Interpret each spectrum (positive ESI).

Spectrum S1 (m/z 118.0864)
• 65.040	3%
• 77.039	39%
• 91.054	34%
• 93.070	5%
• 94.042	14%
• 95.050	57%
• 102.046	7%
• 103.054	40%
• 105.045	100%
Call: Ion formula C5H12NO2+; adduct and structure open. Some main peaks are unassigned, so the spectrum may be mixed. Retention time: 0.4 min.

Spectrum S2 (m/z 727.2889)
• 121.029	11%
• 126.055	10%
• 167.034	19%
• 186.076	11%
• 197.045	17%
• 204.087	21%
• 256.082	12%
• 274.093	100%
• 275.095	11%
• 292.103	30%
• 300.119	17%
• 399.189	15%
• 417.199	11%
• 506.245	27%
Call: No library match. Tentative formulas, best first: C28H47N4O18+ 0.10. Retention time: 0.5 min.

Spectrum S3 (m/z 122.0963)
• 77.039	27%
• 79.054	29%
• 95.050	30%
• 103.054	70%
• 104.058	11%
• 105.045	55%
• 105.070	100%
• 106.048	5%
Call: Ion formula C8H12N+; adduct and structure open. May be an in-source fragment. Some main peaks are unassigned, so the spectrum may be mixed. Retention time: 0.7 min.

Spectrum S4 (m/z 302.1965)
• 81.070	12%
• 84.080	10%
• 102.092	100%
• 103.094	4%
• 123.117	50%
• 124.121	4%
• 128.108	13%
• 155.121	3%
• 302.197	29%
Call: [M+H]+ of C15H27NO5; best candidate, uncertain: CC1(C)CC(OC(=O)CCC(=O)O)CC(C)(C)N1CCO. Retention time: 0.8 min.
Structure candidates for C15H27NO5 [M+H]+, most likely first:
  0.64 CC1(C)CC(OC(=O)CCC(=O)O)CC(C)(C)N1CCO
  0.05 CC1(C)CC(O)CC(C)(C)N1CCOC(=O)CCC(=O)O
  0.04 CCON1C(C)(C)CC(OC(=O)CCC(=O)O)CC1(C)C
  0.03 CC(O)N1C(C)(C)CC(OC(=O)CCC(=O)O)CC1(C)C
  0.24 none of these
Peaks:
  81.070 C6H9+
  84.080 C5H10N+
  102.092 C5H12NO+
  123.117 C9H15+
  128.108 C7H14NO+
  302.197 precursor

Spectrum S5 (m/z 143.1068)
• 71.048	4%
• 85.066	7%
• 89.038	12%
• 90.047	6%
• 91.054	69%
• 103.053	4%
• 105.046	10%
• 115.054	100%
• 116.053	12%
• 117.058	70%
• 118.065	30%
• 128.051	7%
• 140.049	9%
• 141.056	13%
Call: Best ion formula, uncertain: C8H15O2+. Some main peaks are unassigned, so the spectrum may be mixed. Retention time: 1.0 min.

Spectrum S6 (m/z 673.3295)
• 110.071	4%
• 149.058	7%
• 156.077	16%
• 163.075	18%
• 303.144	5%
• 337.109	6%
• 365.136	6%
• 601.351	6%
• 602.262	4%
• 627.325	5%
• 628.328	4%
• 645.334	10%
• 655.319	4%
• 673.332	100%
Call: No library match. Tentative formulas, best first: C30H49N4O13+ 0.20. Neutral losses: H2O to 655.319, CO to 645.334, CH2O2 to 627.325. Retention time: 1.0 min.

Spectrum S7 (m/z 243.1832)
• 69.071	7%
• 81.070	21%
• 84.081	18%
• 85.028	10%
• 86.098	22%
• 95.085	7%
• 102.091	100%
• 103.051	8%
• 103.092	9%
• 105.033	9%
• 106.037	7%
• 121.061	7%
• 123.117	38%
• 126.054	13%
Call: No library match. Tentative formulas, best first: C11H23N4O2+ 0.10. Low-mass fragments fit 86.098 C5H12N+, 84.081 C5H10N+, 69.071 C5H9+. Often a marker: 86.098 (leucine or isoleucine immonium), 84.081 (lysine or pipecolate immonium); isomers are possible. Retention time: 1.8 min.

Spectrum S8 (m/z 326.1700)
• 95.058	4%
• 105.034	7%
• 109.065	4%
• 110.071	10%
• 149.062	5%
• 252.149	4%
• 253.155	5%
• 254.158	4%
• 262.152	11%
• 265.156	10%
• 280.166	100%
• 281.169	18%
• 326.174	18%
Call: C15H24N3O5+; most likely C15H23N3O5 as [M+H]+. No structure assigned. Class: Carboxylic acids and derivatives. Retention time: 2.0 min.
Structure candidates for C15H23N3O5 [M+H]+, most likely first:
  0.20 O=C(O)CCCCCCCC(=O)NC(Cc1cnc[nH]1)C(=O)O (in silico)
  0.80 none of these
Peaks:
  105.034 C7H5O+
  109.065 C7H9O+
  110.071 C5H8N3+
  149.062 C9H9O2+
  253.155 C13H21N2O3+ (C2H3NO2 lost)
  265.156 C14H21N2O3+ (CH3NO2 lost)
  280.166 C14H22N3O3+ (CH2O2 lost)
  326.174 precursor

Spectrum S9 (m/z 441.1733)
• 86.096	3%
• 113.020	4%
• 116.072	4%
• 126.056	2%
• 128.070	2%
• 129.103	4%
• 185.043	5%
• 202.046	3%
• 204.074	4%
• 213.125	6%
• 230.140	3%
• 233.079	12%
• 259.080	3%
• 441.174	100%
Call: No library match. No confident formula. Low-mass fragments fit 116.072 C5H10NO2+, 86.096 C5H12N+. Often a marker: 86.096 (leucine or isoleucine immonium); isomers are possible. Retention time: 2.6 min.

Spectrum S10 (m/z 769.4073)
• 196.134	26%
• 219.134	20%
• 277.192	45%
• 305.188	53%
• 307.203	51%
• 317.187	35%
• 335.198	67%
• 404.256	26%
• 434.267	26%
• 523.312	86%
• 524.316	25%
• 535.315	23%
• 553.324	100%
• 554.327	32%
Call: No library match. No confident formula. Retention time: 2.8 min.

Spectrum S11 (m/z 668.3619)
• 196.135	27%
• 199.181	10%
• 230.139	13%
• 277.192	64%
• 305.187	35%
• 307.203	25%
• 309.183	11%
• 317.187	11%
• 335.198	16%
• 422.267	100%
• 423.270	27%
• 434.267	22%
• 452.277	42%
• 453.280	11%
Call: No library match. No confident formula. Retention time: 3.0 min.

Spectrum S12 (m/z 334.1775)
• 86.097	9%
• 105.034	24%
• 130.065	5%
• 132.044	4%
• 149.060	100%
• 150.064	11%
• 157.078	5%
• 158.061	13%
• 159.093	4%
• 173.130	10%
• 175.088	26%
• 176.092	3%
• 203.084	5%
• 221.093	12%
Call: Best ion formula, uncertain: C15H25N3NaO4+. This ion alone may not settle the call. Retention time: 3.1 min.
Peaks:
  86.097 C5H12N+
  105.034 C7H5O+
  130.065 C9H8N+
  132.044 C8H6NO+
  149.060 C9H9O2+
  157.078 C10H9N2+
  158.061 C10H8NO+
  175.088 C10H11N2O+

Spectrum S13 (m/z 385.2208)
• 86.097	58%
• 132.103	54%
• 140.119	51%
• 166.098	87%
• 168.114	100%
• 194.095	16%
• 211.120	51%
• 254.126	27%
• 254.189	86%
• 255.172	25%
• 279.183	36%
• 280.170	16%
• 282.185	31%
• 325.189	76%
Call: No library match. No confident formula. Low-mass fragments fit 86.097 C5H12N+. Often a marker: 86.097 (leucine or isoleucine immonium); isomers are possible. Retention time: 3.1 min.

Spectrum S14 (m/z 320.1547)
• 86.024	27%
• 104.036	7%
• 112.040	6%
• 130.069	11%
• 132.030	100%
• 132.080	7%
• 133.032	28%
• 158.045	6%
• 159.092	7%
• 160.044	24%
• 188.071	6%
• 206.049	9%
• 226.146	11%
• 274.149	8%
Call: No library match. Tentative formulas, best first: C14H26NO5S+ 0.57. If right, neutral C14H25NO5S, [M+H]+. If C14H26NO5S+: peaks explained: 274.149 C13H24NO3S+, 226.146 C12H20NO3+, 206.049 C7H12NO4S+, 188.071 C11H10NO2+, 160.044 C6H10NO2S+, 158.045 C6H8NO4+, 132.080 C9H10N+, 132.030 C4H6NO4+, 130.069 C6H12NS+, 112.040 C5H6NO2+, 104.036 C3H6NO3+, 86.024 C3H4NO2+. Retention time: 3.2 min.

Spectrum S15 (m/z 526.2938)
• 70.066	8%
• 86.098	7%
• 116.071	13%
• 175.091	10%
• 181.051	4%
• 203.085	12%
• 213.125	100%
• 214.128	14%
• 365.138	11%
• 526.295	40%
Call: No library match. No confident formula. Low-mass fragments fit 116.071 C5H10NO2+, 86.098 C5H12N+, 70.066 C4H8N+. Retention time: 3.3 min.

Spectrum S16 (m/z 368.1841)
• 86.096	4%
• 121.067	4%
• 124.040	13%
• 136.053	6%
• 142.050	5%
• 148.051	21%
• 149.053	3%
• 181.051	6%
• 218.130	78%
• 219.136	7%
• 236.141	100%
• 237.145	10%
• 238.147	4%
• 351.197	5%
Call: C17H26N3O6+; most likely C17H25N3O6 as [M+H]+. No structure assigned. Retention time: 3.3 min.
Structure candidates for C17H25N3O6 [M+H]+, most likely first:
  0.15 CCCCCC(O)c1cnc2ccn(C3OC(CO)C(O)C3O)c(=O)n12 (in silico)
  0.85 none of these
Peaks:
  86.096 C5H12N+
  124.040 C6H6NO2+
  142.050 C6H8NO3+
  148.051 C7H6N3O+
  181.051 C9H9O4+
  218.130 C12H16N3O+

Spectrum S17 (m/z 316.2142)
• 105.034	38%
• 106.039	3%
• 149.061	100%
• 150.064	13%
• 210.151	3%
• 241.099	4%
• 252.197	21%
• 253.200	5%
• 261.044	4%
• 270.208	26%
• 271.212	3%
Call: Best ion formula, uncertain: C16H30NO5+. This scan alone may not settle the call. Retention time: 3.4 min.
Peaks:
  105.034 C7H5O+
  149.061 C9H9O2+
  252.197 C15H26NO2+ (CH2O2 + H2O lost)
  270.208 C15H28NO3+ (CH2O2 lost)

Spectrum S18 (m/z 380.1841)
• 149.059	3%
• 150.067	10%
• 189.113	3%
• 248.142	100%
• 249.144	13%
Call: Likely CCCCCC(=O)Cc1cnc2ccn(C3OC(CO)C(O)C3O)c(=O)n12 (C18H25N3O6, [M+H]+). Retention time: 3.5 min.
Structure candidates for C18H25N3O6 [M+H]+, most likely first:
  0.73 CCCCCC(=O)Cc1cnc2ccn(C3OC(CO)C(O)C3O)c(=O)n12
  0.27 none of these
Peaks:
  150.067 C7H8N3O+
  248.142 C13H18N3O2+

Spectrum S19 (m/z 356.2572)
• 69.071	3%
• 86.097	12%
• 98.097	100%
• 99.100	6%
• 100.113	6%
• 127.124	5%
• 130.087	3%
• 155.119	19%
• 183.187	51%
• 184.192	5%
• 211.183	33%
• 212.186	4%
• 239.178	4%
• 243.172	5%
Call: Best ion formula, uncertain: C18H34N3O4+. Retention time: 3.6 min.
Peaks:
  86.097 C5H12N+
  98.097 C6H12N+
  100.113 C6H14N+
  127.124 C7H15N2+
  155.119 C8H15N2O+
  183.187 C11H23N2+
  211.183 C12H23N2O+

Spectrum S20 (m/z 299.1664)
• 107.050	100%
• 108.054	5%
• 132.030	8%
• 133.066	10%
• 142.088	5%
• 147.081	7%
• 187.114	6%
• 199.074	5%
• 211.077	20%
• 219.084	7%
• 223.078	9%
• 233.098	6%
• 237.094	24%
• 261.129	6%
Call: C19H23O3+; most likely C19H22O3 as [M+H]+. No structure assigned. Retention time: 3.6 min.
Peaks:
  107.050 C7H7O+
  133.066 C9H9O+
  147.081 C10H11O+
  187.114 C13H15O+
  199.074 C13H11O2+
  211.077 C14H11O2+ (C5H12O lost)
  233.098 C17H13O+ (C2H10O2 lost)
  237.094 C16H13O2+ (C3H10O lost)

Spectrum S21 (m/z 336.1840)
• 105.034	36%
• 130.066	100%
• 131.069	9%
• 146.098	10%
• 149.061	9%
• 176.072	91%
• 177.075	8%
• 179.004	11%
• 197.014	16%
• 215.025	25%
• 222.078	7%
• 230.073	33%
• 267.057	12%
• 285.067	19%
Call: C18H26NO5+; most likely C18H25NO5 as [M+H]+. No structure assigned. This scan alone may not settle the call. Retention time: 3.7 min.
Peaks:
  105.034 C7H5O+
  130.066 C9H8N+
  146.098 C10H12N+
  149.061 C9H9O2+
  176.072 C10H10NO2+
  222.078 C11H12NO4+

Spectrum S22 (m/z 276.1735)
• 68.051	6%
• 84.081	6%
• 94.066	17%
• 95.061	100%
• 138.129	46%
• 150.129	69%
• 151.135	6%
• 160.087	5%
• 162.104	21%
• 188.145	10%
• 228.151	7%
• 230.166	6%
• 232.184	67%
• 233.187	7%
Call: Best ion formula, uncertain: C15H22N3O2+. This scan alone may not settle the call. Retention time: 3.7 min.
Peaks:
  68.051 C4H6N+
  84.081 C5H10N+
  94.066 C6H8N+
  95.061 C5H7N2+
  138.129 C9H16N+
  150.129 C10H16N+
  160.087 C9H10N3+
  188.145 C13H18N+ (C2H4N2O2 lost)
  228.151 C14H18N3+ (CH4O2 lost)
  230.166 C14H20N3+ (CH2O2 lost)

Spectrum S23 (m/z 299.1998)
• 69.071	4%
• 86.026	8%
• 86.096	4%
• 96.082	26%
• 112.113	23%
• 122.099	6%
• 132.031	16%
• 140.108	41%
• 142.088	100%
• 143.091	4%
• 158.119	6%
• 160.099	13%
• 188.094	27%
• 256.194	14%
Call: Best ion formula, uncertain: C15H27N2O4+. This scan alone may not settle the call. Retention time: 3.8 min.
Peaks:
  96.082 C6H10N+
  112.113 C7H14N+
  132.031 C4H6NO4+
  140.108 C8H14NO+
  142.088 C7H12NO2+
  158.119 C8H16NO2+
  256.194 C14H26NO3+ (HNCO lost)

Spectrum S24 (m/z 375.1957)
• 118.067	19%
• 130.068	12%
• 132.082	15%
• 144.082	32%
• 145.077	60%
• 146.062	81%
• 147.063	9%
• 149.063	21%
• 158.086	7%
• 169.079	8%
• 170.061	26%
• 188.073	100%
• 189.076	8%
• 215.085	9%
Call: Best ion formula, uncertain: C20H27N2O5+. Retention time: 3.9 min.
Structure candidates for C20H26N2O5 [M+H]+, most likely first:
  0.14 O=C(O)CCCCCCCC(=O)NC(Cc1c[nH]c2ccccc12)C(=O)O (in silico)
  0.86 none of these
Peaks:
  118.067 C8H8N+
  132.082 C9H10N+
  144.082 C10H10N+
  145.077 C9H9N2+
  146.062 C9H8NO+
  170.061 C11H8NO+
  215.085 C17H11+

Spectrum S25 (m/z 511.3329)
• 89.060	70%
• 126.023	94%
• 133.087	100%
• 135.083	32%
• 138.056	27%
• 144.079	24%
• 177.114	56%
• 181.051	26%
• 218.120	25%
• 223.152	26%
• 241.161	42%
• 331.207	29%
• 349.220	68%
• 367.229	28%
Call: Best ion formula, uncertain: C34H43N2O2+. This ion alone may not settle the call. Retention time: 3.9 min.
Peaks:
  138.056 C7H8NO2+
  241.161 C17H21O+
  331.207 C24H27O+
  349.220 C24H29O2+

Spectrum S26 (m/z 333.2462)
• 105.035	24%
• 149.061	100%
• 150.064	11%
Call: Best ion formula, uncertain: C21H33O3+. This scan alone may not settle the call. Retention time: 4.1 min.
Structure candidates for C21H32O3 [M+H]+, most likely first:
  0.07 17alpha-hydroxypregnenolone, CC(=O)C1(O)CCC2C3CC=C4CC(O)CCC4(C)C3CCC21C
  0.04 Alfaxalone, CC(=O)C1CCC2C3CCC4CC(O)CCC4(C)C3C(=O)CC12C
  0.04 5beta-dihydrodeoxycorticosterone, CC12CCC(=O)CC1CCC1C2CCC2(C)C(C(=O)CO)CCC12
  0.85 none of these
Peaks:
  105.035 C7H5O+
  149.061 C9H9O2+

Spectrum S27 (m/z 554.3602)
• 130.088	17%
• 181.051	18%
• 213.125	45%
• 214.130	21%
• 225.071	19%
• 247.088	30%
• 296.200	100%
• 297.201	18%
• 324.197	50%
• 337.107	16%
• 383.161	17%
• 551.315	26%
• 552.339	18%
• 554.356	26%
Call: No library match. No confident formula. Retention time: 4.2 min.

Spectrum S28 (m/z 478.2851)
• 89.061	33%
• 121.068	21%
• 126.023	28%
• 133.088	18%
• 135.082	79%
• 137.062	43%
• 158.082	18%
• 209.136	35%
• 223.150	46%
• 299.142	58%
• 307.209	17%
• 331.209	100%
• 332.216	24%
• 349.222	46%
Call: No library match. Tentative formulas, best first: C23H44NO7S+ 0.13. Low-mass fragments fit 89.061 C4H9O2+. Often a marker: 89.061 (polyethylene glycol unit); isomers are possible. Retention time: 4.2 min.

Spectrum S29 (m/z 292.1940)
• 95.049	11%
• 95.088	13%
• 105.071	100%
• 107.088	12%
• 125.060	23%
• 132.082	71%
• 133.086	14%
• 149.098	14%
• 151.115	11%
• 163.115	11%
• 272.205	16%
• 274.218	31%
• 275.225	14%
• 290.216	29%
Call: C17H26NO3+; most likely C17H25NO3 as [M+H]+. No structure assigned. This scan alone may not settle the call. Retention time: 4.2 min.
Peaks:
  95.049 C6H7O+
  105.071 C8H9+
  125.060 C7H9O2+
  132.082 C9H10N+

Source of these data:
Source: Homo sapiens
Acquired on: maXis
Preparation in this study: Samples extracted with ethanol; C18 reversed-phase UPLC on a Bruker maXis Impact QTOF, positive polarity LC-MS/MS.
Method: C18 RP-UPLC maXis Impact positive mode
Clinical group: healthy late preterm infant
Material: feces
